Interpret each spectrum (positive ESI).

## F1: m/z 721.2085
Strong (> 15 %): 213.061, 295.118, 372.101, 373.101, 374.101 | Weak (≤ 15 %): 182.021 [C9H5NNaO2+], 183.172, 214.062, 223.105, 294.123, 337.335, 389.976, 394.085, 395.092, 402.097, 472.032, 481.565, 509.871, 545.972, 558.060, 566.020, 583.183
Which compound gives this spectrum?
Ion formula probably C32H38N6NaO8S2+. A better scan would help confirm this. Retention time: 212 s.

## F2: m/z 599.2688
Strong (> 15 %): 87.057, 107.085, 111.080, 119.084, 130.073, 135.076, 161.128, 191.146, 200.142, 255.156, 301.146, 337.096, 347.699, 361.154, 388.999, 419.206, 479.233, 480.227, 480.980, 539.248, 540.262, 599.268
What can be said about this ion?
Neutral losses: C2H4O2 to 539.248, C6H12O6 to 419.206. By mass alone: 107.085 C8H11+. Retention time: 311 s.

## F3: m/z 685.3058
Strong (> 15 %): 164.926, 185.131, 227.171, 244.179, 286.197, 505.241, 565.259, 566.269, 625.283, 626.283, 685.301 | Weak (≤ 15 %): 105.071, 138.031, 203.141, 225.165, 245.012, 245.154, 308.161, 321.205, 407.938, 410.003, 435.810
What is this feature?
Neutral losses: C2H4O2 to 625.283, C6H12O6 to 505.241. By mass alone: 105.071 C8H9+. Retention time: 322 s.

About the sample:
Organism: Homo sapiens
Instrument: maXis
Material: mouth rinse
Method: C18 reversed-phase, positive ESI, maXis qTOF
Dataset: Cross Sectional CF Sputum Samples
Tags: cystic fibrosis, sputum
MassIVE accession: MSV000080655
